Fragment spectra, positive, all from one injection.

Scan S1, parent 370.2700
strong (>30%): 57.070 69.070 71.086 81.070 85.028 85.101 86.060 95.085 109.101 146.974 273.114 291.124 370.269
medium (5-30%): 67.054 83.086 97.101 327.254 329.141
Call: Low-mass fragments fit 109.101 C8H13+, 97.101 C7H13+, 95.085 C7H11+, 86.060 C4H8NO+, 85.101 C6H13+, 85.028 C4H5O2+, 83.086 C6H11+, 81.070 C6H9+, 71.086 C5H11+, 69.070 C5H9+, 67.054 C5H7+, 57.070 C4H9+. No confident formula. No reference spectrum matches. tR 493 s.

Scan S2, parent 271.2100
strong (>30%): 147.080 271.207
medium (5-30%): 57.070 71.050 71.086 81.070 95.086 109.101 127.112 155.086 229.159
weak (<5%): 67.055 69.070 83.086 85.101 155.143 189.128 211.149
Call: Low-mass fragments fit 155.143 C10H19O+, 127.112 C8H15O+, 109.101 C8H13+, 95.086 C7H11+, 85.101 C6H13+, 83.086 C6H11+, 81.070 C6H9+, 71.086 C5H11+, 71.050 C4H7O+, 69.070 C5H9+, 67.055 C5H7+, 57.070 C4H9+. No confident formula. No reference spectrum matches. tR 500 s.

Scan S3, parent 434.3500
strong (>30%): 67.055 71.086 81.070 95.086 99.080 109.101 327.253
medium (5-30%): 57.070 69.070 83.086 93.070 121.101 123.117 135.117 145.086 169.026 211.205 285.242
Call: Low-mass fragments fit 145.086 C7H13O3+, 135.117 C10H15+, 123.117 C9H15+, 121.101 C9H13+, 109.101 C8H13+, 99.080 C6H11O+, 95.086 C7H11+, 93.070 C7H9+, 83.086 C6H11+, 81.070 C6H9+, 71.086 C5H11+, 69.070 C5H9+, 67.055 C5H7+, 57.070 C4H9+. No confident formula. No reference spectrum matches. tR 506 s.

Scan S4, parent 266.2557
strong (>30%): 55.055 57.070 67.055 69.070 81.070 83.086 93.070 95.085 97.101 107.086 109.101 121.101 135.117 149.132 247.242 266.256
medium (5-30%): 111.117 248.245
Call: A weak lead: FA 18:1, C18H34O2, [M+H-H2O]+. The selected precursor is its M+1 isotope peak. Estimated probability 0.54. tR 506 s.

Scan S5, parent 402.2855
strong (>30%): 71.049 [C4H7O+] 135.117 [C10H15+] 215.128 [C11H19O4+] 297.206 [C17H29O4+]
medium (5-30%): 57.070 [C4H9+] 67.055 [C5H7+] 69.070 [C5H9+] 71.086 [C5H11+] 72.089 79.054 [C6H7+] 81.070 [C6H9+] 93.070 [C7H9+] 95.085 [C7H11+] 107.086 [C8H11+] 109.101 [C8H13+] 328.257 329.259 339.220
Call: Best ion formula, uncertain: C21H40NO6+. Estimated probability 0.55. tR 508 s.

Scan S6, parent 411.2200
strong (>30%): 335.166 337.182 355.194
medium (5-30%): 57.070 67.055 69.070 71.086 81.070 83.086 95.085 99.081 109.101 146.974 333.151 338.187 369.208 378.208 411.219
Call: Low-mass fragments fit 109.101 C8H13+, 99.081 C6H11O+, 95.085 C7H11+, 83.086 C6H11+, 81.070 C6H9+, 71.086 C5H11+, 69.070 C5H9+, 67.055 C5H7+, 57.070 C4H9+. Tentative formulas, best first: C22H35O5S+ (score 0.29, explains 84%). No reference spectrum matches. tR 510 s.

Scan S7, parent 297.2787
strong (>30%): 55.055 [C4H7+] 57.070 [C4H9+] 69.070 [C5H9+] 71.086 [C5H11+] 81.070 [C6H9+] 83.086 [C6H11+] 93.070 [C7H9+] 95.086 [C7H11+] 97.065 [C6H9O+] 97.101 [C7H13+] 107.085 [C8H11+] 109.101 [C8H13+] 111.117 [C8H15+] 121.101 [C9H13+] 135.117 [C10H15+] 149.133 [C11H17+] 247.242 [C18H31+] 265.252 [C18H33O+]
Call: A weak lead: FA 18:1 methyl ester, C19H36O2, [M+H]+. Estimated probability 0.65. tR 512 s.

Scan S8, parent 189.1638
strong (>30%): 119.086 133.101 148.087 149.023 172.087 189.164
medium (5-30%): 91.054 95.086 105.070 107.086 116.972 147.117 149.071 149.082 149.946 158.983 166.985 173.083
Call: Best ion formula, uncertain: C14H21+. tR 513 s.

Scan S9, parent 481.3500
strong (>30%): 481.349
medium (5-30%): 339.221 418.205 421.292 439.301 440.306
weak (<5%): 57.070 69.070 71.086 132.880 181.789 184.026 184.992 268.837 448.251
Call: Low-mass fragments fit 71.086 C5H11+, 69.070 C5H9+, 57.070 C4H9+. No confident formula. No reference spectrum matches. tR 515 s.

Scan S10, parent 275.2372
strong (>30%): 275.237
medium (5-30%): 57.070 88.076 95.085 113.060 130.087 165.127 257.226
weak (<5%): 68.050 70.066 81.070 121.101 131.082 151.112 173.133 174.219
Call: Neutral losses: H2O to 257.226. Low-mass fragments fit 173.133 C13H17+, 165.127 C11H17O+, 151.112 C10H15O+, 121.101 C9H13+, 95.085 C7H11+, 81.070 C6H9+, 70.066 C4H8N+, 68.050 C4H6N+, 57.070 C4H9+. Often a marker: 70.066 (proline immonium); isomers are possible. No confident formula. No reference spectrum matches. tR 516 s.

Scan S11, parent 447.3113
strong (>30%): 71.049 [C4H7O+] 131.086 [C10H11+] 145.086 [C7H13O3+] 201.164 [C15H21+] 267.210 [C20H27+] 285.223 [C20H29O+] 447.309 [C27H43O5+ (precursor)]
medium (5-30%): 57.034 [C3H5O+] 81.070 [C6H9+] 95.086 [C7H11+] 119.086 [C9H11+] 121.101 [C9H13+] 135.117 [C10H15+] 145.102 [C11H13+] 155.011 159.117 [C12H15+] 173.133 [C13H17+] 187.148 [C14H19+]
Call: Best ion formula, uncertain: C27H43O5+. tR 520 s.

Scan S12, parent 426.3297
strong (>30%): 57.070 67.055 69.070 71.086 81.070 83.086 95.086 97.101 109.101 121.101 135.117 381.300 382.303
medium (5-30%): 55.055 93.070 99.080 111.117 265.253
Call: Best ion formula, uncertain: C25H45O5+. The selected precursor is its M+1 isotope peak. Estimated probability 0.82. tR 522 s.

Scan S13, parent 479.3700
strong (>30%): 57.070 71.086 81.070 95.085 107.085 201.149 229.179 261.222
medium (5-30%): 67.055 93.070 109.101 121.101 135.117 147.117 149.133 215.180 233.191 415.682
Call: Low-mass fragments fit 149.133 C11H17+, 147.117 C11H15+, 135.117 C10H15+, 121.101 C9H13+, 109.101 C8H13+, 107.085 C8H11+, 95.085 C7H11+, 93.070 C7H9+, 81.070 C6H9+, 71.086 C5H11+, 67.055 C5H7+, 57.070 C4H9+. Tentative formulas, best first: C24H51N2O7+ (score 0.13, explains 97%). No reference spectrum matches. tR 524 s.

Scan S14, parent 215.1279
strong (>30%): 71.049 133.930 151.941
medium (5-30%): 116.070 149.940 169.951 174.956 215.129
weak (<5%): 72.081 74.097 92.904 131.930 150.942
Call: Best ion formula, uncertain: C11H19O4+. May be an in-source fragment. Some main peaks are unassigned, so the spectrum may be mixed. tR 525 s.

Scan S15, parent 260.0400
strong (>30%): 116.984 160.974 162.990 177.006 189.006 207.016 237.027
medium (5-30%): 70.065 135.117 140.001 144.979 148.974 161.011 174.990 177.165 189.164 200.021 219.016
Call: Low-mass fragments fit 70.065 C4H8N+. No confident formula. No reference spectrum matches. tR 526 s.

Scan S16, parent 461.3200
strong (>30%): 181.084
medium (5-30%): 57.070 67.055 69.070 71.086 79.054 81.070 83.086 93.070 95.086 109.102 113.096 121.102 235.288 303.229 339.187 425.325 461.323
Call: Low-mass fragments fit 121.102 C9H13+, 113.096 C7H13O+, 109.102 C8H13+, 95.086 C7H11+, 93.070 C7H9+, 83.086 C6H11+, 81.070 C6H9+, 79.054 C6H7+, 71.086 C5H11+, 69.070 C5H9+, 67.055 C5H7+, 57.070 C4H9+. No confident formula. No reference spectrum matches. tR 527 s.

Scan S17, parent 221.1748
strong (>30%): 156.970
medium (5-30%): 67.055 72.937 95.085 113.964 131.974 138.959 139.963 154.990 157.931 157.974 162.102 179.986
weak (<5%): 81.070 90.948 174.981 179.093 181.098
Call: Neutral losses: C3H9N to 162.102. Low-mass fragments fit 162.102 C9H12N3+. No confident formula. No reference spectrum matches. tR 535 s.

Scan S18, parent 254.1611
strong (>30%): 57.070 [C4H9+] 69.070 [C5H9+] 83.086 [C6H11+] 195.113 [C10H15N2O2+] 212.237 254.162 [C11H20N5O2+ (precursor)]
medium (5-30%): 55.055 [C4H7+] 60.045 [C2H6NO+] 67.055 [C5H7+] 81.070 [C6H9+] 85.101 [C6H13+] 95.086 [C7H11+] 97.101 [C7H13+] 109.101 [C8H13+] 137.132 194.129 [C10H16N3O+] 213.114 251.170
Call: Best ion formula, uncertain: C11H20N5O2+. The call may need more than this one scan. Estimated probability 0.68. tR 537 s.
Candidates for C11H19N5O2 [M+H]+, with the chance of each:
Verpacamide A, NC(N)=NCCCC1NC(=O)C2CCCN2C1=O, p=0.38
none of these, p=0.62

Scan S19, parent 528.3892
strong (>30%): 71.049 [C4H7O+] 71.086 [C5H11+] 215.128 [C11H19O4+] 279.232 [C18H31O2+] 423.308
medium (5-30%): 67.055 [C5H7+] 81.070 [C6H9+] 95.086 [C7H11+] 99.080 [C6H11O+] 105.070 [C8H9+] 123.117 [C9H15+] 135.118 [C10H15+] 147.117 [C11H15+] 261.220 [C18H29O+] 320.872 438.805 444.666 513.790
Call: Best ion formula, uncertain: C29H54NO7+. Estimated probability 0.65. tR 543 s.

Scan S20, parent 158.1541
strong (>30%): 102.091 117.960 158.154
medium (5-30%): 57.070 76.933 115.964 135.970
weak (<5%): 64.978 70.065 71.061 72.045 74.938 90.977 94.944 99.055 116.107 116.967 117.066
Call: Likely formula C9H19NO ([M+H]+, ion C9H20NO+). tR 547 s.

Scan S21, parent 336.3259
strong (>30%): 55.055 [C4H7+] 57.070 [C4H9+] 67.055 [C5H7+] 69.070 [C5H9+] 81.070 [C6H9+] 83.086 [C6H11+] 95.086 [C7H11+] 97.101 [C7H13+] 109.101 [C8H13+] 123.117 [C9H15+] 301.288 [C22H37+] 319.299 [C22H39O+] 336.326 [C22H42NO+ (precursor)]
medium (5-30%): 71.086 [C5H11+] 114.092 [C6H12NO+] 121.101 [C9H13+] 135.117 [C10H15+] 147.117 [C11H15+]
Call: A weak lead: FA 22:2 amide, C22H41NO, [M+H]+. Estimated probability 0.92. tR 550 s.

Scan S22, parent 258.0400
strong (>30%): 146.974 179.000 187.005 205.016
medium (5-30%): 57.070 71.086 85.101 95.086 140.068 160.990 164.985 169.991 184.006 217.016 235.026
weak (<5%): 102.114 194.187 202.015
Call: Low-mass fragments fit 57.070 C4H9+. No confident formula. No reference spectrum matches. tR 552 s.

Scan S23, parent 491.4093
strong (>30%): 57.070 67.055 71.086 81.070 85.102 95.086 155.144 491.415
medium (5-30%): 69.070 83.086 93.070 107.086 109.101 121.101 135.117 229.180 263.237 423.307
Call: Tentative formulas, best first: C31H55O4+ (score 0.87, explains 90%). Assuming C31H55O4+: peaks explained: 263.237 C18H31O+, 229.180 C13H25O3+, 155.144 C10H19O+, 135.117 C10H15+, 121.101 C9H13+, 109.101 C8H13+, 107.086 C8H11+, 95.086 C7H11+, 93.070 C7H9+, 85.102 C6H13+, 83.086 C6H11+, 81.070 C6H9+, 71.086 C5H11+, 69.070 C5H9+, 67.055 C5H7+, 57.070 C4H9+. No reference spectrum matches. tR 553 s.

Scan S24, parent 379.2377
strong (>30%): 189.005 251.081 [C15H11N2O2+] 308.152 [C19H20N2O2+•] 321.158 379.238 [C24H31N2O2+ (precursor)]
medium (5-30%): 57.070 [C4H9+] 80.013 [C4H2NO+] 89.979 104.119 160.137 174.990 185.219 203.022 270.864 309.157 319.679 322.163
Call: Likely formula C24H30N2O2 ([M+H]+, ion C24H31N2O2+). Likely class: Anthracenes. A better scan would help confirm this. Estimated probability 0.91. tR 553 s.
Candidates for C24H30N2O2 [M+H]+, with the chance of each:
1,4-bis(pentylamino)anthracene-9,10-dione, CCCCCNc1ccc(NCCCCC)c2c1C(=O)c1ccccc1C2=O, p=0.46
1,4-bis(3-methylbutylamino)anthracene-9,10-dione, CC(C)CCNc1ccc(NCCC(C)C)c2c1C(=O)c1ccccc1C2=O, p=0.09
none of these, p=0.45

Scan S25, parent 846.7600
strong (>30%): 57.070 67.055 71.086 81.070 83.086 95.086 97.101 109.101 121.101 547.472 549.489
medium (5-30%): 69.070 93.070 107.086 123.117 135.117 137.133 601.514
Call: Low-mass fragments fit 137.133 C10H17+, 135.117 C10H15+, 123.117 C9H15+, 121.101 C9H13+, 109.101 C8H13+, 107.086 C8H11+, 97.101 C7H13+, 95.086 C7H11+, 93.070 C7H9+, 83.086 C6H11+, 81.070 C6H9+, 71.086 C5H11+, 69.070 C5H9+, 67.055 C5H7+, 57.070 C4H9+. No confident formula. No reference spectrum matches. tR 561 s.

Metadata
Source given for the study: food fermentation metagenome
Mass spectrometer: Q Exactive
Preparation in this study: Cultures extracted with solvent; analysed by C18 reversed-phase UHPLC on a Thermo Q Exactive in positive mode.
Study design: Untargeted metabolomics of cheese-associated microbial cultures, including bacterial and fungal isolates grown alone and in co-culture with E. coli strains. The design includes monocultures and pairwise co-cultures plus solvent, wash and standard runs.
Sample: method: C18 RP-UHPLC positive, Q Exactive
Study: cheese cultures - Jan 2018
